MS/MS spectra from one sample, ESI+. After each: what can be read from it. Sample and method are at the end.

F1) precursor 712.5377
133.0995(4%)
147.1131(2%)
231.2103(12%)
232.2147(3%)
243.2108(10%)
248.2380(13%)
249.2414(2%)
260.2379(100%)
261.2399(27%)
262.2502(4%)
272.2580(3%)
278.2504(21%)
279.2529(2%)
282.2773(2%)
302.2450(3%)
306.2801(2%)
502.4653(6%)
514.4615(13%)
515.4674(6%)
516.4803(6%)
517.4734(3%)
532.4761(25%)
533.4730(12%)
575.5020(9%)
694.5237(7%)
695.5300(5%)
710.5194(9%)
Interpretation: Tentatively the lipid HexCer 34:3;O3 (C40H73NO9, [M+H]+). Confidence 0.59. tR 576 s.
Peak assignments: 231.2103 C17H27+ | 243.2108 C18H27+ | 248.2380 C17H30N+ | 260.2379 C18H30N+ | 514.4615 C34H60NO2+ | 533.4730 C38H61O+ | 575.5020 C37H67O4+ | 694.5237 C40H72NO8+ (H2O lost)

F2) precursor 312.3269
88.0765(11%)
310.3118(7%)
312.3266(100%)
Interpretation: Ion C20H42NO+, likely [M+H]+ of C20H41NO; structure open. Confidence 0.82. tR 566 s.
Peak assignments: 88.0765 C4H10NO+ | 312.3266 C20H42NO+ (precursor)
Candidates for C20H41NO [M+H]+, with the chance of each: 4-hexadecylmorpholine, CCCCCCCCCCCCCCCCN1CCOCC1 0.34 | not listed 0.66

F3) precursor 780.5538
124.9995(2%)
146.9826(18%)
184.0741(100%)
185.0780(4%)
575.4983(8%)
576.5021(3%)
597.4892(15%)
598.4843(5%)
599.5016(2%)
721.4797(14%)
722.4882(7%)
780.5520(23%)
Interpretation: Best ion formula, uncertain: C42H80NNaO8P+. Class: Glycerophospholipids. Confidence 0.62. tR 538 s.
Peak assignments: 146.9826 C2H5NaO4P+ | 575.4983 C35H68NaO4+ | 597.4892 C39H65O4+ | 721.4797 C39H71NaO8P+ (C3H9N lost) | 780.5520 C42H80NNaO8P+ (precursor)

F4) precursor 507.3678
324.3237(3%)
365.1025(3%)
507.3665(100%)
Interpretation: Best ion formula, uncertain: C28H52NaO6+. A better scan would help confirm this. tR 579 s.

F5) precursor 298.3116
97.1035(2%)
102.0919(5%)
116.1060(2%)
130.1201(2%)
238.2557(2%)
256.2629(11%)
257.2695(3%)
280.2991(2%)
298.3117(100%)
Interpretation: Ion C19H40NO+, likely [M+H]+ of C19H39NO; structure open. A better scan would help confirm this. Confidence 0.90. tR 558 s.
Peak assignments: 102.0919 C5H12NO+ | 116.1060 C6H14NO+ | 256.2629 C16H34NO+ (C3H6 lost) | 280.2991 C19H38N+ (H2O lost) | 298.3117 C19H40NO+ (precursor)

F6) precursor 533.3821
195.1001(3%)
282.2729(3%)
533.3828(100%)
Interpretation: Best ion formula, uncertain: C30H54NaO6+. tR 583 s.
Peak assignments: 195.1001 C9H16NaO3+ | 533.3828 C30H54NaO6+ (precursor)

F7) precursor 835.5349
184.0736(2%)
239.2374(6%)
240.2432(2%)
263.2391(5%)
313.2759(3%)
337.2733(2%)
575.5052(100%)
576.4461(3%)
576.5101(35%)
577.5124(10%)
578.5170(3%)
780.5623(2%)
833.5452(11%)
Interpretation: Tentatively the lipid PI 34:2 (C43H79O13P, [M+H]+). Confidence 0.63. tR 559 s.
Peak assignments: 239.2374 C16H31O+ | 575.5052 C37H67O4+

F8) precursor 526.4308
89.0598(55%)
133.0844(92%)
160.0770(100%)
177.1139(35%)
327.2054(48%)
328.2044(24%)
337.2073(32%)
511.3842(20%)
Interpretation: The ion is C27H60NO8+. A better scan would help confirm this. tR 490 s.

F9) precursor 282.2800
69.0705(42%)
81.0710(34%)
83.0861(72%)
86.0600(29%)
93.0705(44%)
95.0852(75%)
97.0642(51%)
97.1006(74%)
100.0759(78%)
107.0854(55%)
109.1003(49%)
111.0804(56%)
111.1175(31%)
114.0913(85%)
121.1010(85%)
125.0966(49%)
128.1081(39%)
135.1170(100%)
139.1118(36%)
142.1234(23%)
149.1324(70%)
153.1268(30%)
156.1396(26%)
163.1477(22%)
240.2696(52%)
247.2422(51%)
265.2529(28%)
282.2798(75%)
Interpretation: Tentatively the lipid FA 18:1 amide (C18H35NO, [M+H]+). Confidence 0.50. tR 511 s.
Peak assignments: 69.0705 C5H9+ | 83.0861 C6H11+ | 86.0600 C4H8NO+ | 93.0705 C7H9+ | 95.0852 C7H11+ | 97.0642 C6H9O+ | 97.1006 C7H13+ | 100.0759 C5H10NO+ | 107.0854 C8H11+ | 109.1003 C8H13+ | 111.0804 C7H11O+ | 111.1175 C8H15+ | 114.0913 C6H12NO+ | 121.1010 C9H13+ | 125.0966 C8H13O+ | 135.1170 C10H15+ | 139.1118 C9H15O+ | 142.1234 C8H16NO+ | 149.1324 C11H17+ | 153.1268 C10H17O+ | 240.2696 C16H34N+ (C2H2O lost) | 247.2422 C18H31+ (H2O + NH3 lost) | 265.2529 C18H33O+ (NH3 lost) | 282.2798 C18H36NO+ (precursor)

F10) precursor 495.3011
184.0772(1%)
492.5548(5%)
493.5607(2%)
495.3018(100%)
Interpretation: The ion is C29H45NaO3P+. This ion alone may not settle the call. tR 589 s.

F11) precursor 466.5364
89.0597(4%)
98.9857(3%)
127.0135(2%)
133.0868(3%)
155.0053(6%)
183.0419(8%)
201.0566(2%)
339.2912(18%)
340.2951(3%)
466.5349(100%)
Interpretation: Best ion formula, uncertain: C32H68N+. A better scan would help confirm this. tR 490 s.

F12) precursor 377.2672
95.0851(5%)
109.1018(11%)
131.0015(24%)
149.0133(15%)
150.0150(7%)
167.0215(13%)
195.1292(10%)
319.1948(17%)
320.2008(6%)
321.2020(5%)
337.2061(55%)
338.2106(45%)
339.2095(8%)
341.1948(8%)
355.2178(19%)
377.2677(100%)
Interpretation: The ion is C21H38NaO4+. This ion alone may not settle the call. Much of the strong signal is not assigned to this ion. tR 491 s.

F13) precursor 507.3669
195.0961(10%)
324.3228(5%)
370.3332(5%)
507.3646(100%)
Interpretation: The ion is C28H52NaO6+. A better scan would help confirm this. tR 578 s.

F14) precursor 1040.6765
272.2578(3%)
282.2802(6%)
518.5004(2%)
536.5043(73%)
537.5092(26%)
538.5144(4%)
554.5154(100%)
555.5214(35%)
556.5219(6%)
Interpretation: Best ion formula, uncertain: C52H98NO19+. Much of the strong signal is not assigned to this ion. tR 573 s.

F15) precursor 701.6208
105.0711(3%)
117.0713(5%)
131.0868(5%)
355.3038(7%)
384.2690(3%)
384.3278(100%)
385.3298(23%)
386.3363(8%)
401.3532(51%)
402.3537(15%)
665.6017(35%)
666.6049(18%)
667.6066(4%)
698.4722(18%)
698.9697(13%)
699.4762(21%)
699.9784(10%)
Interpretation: Ion C44H81N2O4+, likely [M+H]+ of C44H80N2O4; structure open. A better scan would help confirm this. Confidence 0.71. tR 578 s.
Peak assignments: 384.3278 C26H42NO+ | 401.3532 C26H45N2O+ | 666.6049 C44H78N2O2+•
Candidates for C44H80N2O4 [M+H]+, with the chance of each: CCCCCCC(O)CCCCCCCCCCC(=O)NCc1cccc(CNC(=O)CCCCCCCCCCC(O)CCCCCC)c1 0.23 | CCCCCCCCCCCCCC(O)CCCC(=O)NCc1cccc(CNC(=O)CCCC(O)CCCCCCCCCCCCC)c1 0.05 | CCCCCCCC(O)CCCCCCCCCC(=O)NCc1cccc(CNC(=O)CCCCCCCCCC(O)CCCCCCC)c1 0.03 | not listed 0.69

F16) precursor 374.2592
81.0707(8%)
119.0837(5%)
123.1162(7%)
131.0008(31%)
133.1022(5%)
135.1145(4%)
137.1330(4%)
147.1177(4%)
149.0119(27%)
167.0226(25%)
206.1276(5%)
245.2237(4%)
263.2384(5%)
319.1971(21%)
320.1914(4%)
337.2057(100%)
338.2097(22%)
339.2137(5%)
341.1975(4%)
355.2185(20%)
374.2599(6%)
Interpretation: By mass alone: 123.1162 C9H15+, 81.0707 C6H9+. tR 492 s.

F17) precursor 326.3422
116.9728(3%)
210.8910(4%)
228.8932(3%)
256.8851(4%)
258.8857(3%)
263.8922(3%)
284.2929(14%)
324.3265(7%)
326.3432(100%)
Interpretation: The ion is C21H44NO+. A better scan would help confirm this. tR 591 s.

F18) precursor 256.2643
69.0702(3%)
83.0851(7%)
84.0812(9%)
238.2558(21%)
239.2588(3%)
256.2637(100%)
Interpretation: Ion C16H34NO+, likely [M+H]+ of C16H33NO; structure open. tR 553 s.

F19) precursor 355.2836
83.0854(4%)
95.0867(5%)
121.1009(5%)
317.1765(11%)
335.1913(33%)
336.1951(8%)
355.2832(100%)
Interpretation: Best ion formula, uncertain: C21H39O4+. A better scan would help confirm this. tR 493 s.

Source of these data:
Source given for the study: food metagenome
MS platform: maXis
Extract: ethanol
Material: food and beverage
Method: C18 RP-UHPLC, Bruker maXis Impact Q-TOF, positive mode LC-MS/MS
Study: Global Foodomics dataset 3500
Tags: food
Repository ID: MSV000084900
